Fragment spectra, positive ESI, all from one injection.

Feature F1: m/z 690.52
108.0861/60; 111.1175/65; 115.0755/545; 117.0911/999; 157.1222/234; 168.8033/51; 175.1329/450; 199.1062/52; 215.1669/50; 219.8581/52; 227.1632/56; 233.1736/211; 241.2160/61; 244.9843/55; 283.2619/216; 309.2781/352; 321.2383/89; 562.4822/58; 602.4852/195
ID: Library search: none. No formula scored well. Small ions: 157.1222 C9H17O2+, 117.0911 C6H13O2+, 115.0755 C6H11O2+. Observed at 527 s.

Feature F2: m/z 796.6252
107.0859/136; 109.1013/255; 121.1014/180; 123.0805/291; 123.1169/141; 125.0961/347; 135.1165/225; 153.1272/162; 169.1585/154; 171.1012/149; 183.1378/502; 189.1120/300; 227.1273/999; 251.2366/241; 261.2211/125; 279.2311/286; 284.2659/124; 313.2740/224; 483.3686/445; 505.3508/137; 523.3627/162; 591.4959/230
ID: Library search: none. No formula scored well. Small ions: 169.1585 C11H21O+, 153.1272 C10H17O+, 135.1165 C10H15+, 125.0961 C8H13O+, 123.1169 C9H15+, 123.0805 C8H11O+, 121.1014 C9H13+, 109.1013 C8H13+, 107.0859 C8H11+. Observed at 528 s.

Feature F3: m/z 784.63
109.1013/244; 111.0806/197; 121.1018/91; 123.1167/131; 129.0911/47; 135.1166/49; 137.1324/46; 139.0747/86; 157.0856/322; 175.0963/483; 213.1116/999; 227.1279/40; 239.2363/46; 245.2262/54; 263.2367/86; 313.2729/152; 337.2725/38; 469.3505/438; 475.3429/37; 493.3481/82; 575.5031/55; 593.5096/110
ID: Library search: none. No formula scored well. Small ions: 157.0856 C8H13O3+, 123.1167 C9H15+, 121.1018 C9H13+, 111.0806 C7H11O+, 109.1013 C8H13+. Observed at 528 s.

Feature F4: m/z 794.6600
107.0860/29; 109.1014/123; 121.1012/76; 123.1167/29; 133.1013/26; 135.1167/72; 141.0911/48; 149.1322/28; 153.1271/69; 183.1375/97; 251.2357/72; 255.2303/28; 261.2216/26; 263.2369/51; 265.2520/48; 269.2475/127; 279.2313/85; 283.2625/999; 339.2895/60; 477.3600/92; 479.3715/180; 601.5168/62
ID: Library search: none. No formula scored well. Small ions: 153.1271 C10H17O+, 135.1167 C10H15+, 121.1012 C9H13+, 109.1014 C8H13+. Observed at 528 s.

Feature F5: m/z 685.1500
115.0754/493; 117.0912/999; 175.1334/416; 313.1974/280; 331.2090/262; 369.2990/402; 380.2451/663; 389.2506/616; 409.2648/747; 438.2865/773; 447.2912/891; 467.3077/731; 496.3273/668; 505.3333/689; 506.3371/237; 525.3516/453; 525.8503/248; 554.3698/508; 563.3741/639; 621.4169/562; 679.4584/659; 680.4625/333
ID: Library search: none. No formula scored well. Small ions: 117.0912 C6H13O2+, 115.0754 C6H11O2+. Observed at 529 s.

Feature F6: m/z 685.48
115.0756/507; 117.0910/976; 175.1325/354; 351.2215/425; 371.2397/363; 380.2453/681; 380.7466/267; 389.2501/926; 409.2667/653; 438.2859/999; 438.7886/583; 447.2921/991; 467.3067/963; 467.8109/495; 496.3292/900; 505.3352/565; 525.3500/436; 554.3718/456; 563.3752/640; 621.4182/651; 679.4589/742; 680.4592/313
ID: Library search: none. No formula scored well. Small ions: 117.0910 C6H13O2+, 115.0756 C6H11O2+. Observed at 529 s.

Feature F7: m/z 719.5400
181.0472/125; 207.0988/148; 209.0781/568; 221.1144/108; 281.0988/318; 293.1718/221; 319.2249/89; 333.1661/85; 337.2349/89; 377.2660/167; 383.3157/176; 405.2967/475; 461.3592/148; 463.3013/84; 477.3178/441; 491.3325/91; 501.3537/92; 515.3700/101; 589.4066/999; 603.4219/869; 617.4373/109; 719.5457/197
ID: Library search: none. No formula scored well. Observed at 529 s.

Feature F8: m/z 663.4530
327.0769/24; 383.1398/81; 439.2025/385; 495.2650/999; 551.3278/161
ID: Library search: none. No formula scored well. Observed at 530 s.

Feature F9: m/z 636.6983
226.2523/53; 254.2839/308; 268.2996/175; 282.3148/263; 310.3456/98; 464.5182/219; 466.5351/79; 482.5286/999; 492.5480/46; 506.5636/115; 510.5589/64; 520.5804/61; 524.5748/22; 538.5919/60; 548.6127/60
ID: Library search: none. No formula scored well. Observed at 531 s.

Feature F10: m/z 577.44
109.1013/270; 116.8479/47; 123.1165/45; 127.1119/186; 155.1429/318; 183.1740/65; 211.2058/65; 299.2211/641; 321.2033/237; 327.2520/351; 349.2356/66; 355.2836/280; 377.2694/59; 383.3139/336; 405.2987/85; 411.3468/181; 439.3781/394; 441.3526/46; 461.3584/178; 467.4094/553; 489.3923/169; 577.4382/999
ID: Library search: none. No formula scored well. Small ions: 155.1429 C10H19O+, 127.1119 C8H15O+, 123.1165 C9H15+, 109.1013 C8H13+. Observed at 531 s.

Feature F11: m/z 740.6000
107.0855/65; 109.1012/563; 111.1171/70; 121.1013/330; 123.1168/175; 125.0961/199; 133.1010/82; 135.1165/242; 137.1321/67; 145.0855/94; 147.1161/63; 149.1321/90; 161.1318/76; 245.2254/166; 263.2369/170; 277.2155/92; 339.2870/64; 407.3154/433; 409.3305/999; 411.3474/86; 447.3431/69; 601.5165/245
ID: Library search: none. No formula scored well. Small ions: 161.1318 C12H17+, 149.1321 C11H17+, 147.1161 C11H15+, 137.1321 C10H17+, 135.1165 C10H15+, 133.1010 C10H13+, 125.0961 C8H13O+, 123.1168 C9H15+, 121.1013 C9H13+, 111.1171 C8H15+, 109.1012 C8H13+, 107.0855 C8H11+. Observed at 532 s.

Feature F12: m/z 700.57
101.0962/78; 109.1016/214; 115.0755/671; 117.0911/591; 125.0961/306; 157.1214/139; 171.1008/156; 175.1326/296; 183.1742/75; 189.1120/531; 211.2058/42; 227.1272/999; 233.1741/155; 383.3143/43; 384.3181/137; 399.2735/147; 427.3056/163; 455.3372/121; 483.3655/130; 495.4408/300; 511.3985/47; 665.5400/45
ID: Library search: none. No formula scored well. Small ions: 125.0961 C8H13O+, 117.0911 C6H13O2+, 115.0755 C6H11O2+, 109.1016 C8H13+, 101.0962 C6H13O+. Observed at 533 s.

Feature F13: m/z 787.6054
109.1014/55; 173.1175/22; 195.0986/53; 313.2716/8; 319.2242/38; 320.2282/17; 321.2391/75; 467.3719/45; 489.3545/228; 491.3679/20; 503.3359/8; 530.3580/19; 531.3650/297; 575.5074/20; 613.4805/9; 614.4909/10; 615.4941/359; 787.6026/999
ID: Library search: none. No formula scored well. Small ions: 173.1175 C9H17O3+, 109.1014 C8H13+. Observed at 533 s.

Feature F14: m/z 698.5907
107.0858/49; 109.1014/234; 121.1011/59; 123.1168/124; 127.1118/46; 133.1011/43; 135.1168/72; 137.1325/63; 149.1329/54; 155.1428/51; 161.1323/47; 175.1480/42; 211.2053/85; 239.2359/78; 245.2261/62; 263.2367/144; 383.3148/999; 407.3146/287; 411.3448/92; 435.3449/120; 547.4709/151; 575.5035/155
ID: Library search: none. No formula scored well. Small ions: 155.1428 C10H19O+, 149.1329 C11H17+, 137.1325 C10H17+, 135.1168 C10H15+, 123.1168 C9H15+, 121.1011 C9H13+, 109.1014 C8H13+. Observed at 533 s.

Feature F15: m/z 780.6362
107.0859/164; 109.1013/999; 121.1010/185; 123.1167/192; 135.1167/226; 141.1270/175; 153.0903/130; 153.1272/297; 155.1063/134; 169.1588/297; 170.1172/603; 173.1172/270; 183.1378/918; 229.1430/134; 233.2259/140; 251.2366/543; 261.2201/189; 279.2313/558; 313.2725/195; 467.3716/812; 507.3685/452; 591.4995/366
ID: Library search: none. No formula scored well. Small ions: 173.1172 C9H17O3+, 170.1172 C9H16NO2+, 169.1588 C11H21O+, 155.1063 C9H15O2+, 153.1272 C10H17O+, 135.1167 C10H15+, 123.1167 C9H15+, 121.1010 C9H13+, 109.1013 C8H13+, 107.0859 C8H11+. Observed at 533 s.

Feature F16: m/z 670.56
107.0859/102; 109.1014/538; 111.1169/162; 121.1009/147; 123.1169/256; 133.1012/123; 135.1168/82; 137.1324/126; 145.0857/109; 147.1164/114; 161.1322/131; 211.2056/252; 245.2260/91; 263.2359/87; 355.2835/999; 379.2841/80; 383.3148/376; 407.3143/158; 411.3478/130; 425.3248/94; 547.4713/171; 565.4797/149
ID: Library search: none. No formula scored well. Small ions: 161.1322 C12H17+, 147.1164 C11H15+, 145.0857 C7H13O3+, 137.1324 C10H17+, 135.1168 C10H15+, 133.1012 C10H13+, 123.1169 C9H15+, 121.1009 C9H13+, 111.1169 C8H15+, 109.1014 C8H13+, 107.0859 C8H11+. Observed at 534 s.

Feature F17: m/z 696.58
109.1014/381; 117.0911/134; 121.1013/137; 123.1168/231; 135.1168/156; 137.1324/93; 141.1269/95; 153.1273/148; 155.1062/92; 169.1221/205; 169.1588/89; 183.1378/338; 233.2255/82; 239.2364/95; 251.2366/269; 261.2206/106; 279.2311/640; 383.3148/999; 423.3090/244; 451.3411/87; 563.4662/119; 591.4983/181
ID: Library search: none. No formula scored well. Small ions: 169.1588 C11H21O+, 169.1221 C10H17O2+, 153.1273 C10H17O+, 137.1324 C10H17+, 135.1168 C10H15+, 123.1168 C9H15+, 121.1013 C9H13+, 117.0911 C6H13O2+, 109.1014 C8H13+. Observed at 534 s.

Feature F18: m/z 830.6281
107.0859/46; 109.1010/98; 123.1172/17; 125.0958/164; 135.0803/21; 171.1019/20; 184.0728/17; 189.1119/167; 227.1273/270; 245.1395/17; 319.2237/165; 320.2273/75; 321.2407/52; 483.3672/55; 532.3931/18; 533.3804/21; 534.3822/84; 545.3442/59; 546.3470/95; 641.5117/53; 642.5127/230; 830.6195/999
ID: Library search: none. No formula scored well. Small ions: 171.1019 C9H15O3+, 135.0803 C9H11O+, 125.0958 C8H13O+, 123.1172 C9H15+, 109.1010 C8H13+, 107.0859 C8H11+. Observed at 535 s.

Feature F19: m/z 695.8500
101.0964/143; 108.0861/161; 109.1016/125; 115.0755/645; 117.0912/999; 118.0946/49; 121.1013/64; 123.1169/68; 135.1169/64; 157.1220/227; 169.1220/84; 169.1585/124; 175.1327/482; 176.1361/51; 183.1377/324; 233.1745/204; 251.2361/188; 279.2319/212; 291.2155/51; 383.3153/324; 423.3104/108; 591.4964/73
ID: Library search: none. No formula scored well. Small ions: 169.1585 C11H21O+, 169.1220 C10H17O2+, 157.1220 C9H17O2+, 135.1169 C10H15+, 123.1169 C9H15+, 121.1013 C9H13+, 117.0912 C6H13O2+, 115.0755 C6H11O2+, 109.1016 C8H13+, 101.0964 C6H13O+. Observed at 536 s.

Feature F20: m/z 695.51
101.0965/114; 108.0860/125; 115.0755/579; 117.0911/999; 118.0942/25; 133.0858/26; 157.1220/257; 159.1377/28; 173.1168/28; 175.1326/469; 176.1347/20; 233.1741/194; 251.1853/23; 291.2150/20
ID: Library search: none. No formula scored well. Small ions: 157.1220 C9H17O2+, 117.0911 C6H13O2+, 115.0755 C6H11O2+, 101.0965 C6H13O+. Observed at 536 s.

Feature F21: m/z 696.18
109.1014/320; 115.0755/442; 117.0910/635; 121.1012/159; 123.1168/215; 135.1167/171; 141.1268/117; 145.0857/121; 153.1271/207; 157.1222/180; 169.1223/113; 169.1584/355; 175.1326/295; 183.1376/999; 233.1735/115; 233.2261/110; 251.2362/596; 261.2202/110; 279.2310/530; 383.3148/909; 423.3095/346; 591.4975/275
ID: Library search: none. No formula scored well. Small ions: 169.1584 C11H21O+, 169.1223 C10H17O2+, 157.1222 C9H17O2+, 153.1271 C10H17O+, 145.0857 C7H13O3+, 135.1167 C10H15+, 123.1168 C9H15+, 121.1012 C9H13+, 117.0910 C6H13O2+, 115.0755 C6H11O2+, 109.1014 C8H13+. Observed at 536 s.

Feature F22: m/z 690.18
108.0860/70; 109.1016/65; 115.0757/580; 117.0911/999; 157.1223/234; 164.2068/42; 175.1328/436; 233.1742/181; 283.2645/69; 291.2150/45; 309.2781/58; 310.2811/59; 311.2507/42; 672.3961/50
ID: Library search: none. No formula scored well. Small ions: 157.1223 C9H17O2+, 117.0911 C6H13O2+, 115.0757 C6H11O2+, 109.1016 C8H13+. Observed at 536 s.

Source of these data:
Listed for the study as a whole: Homo sapiens, Felis catus
Instrument: qExactive
Sample: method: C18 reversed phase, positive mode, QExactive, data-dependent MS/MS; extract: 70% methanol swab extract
Data set: Fermentation Festival Samples GNPS
MassIVE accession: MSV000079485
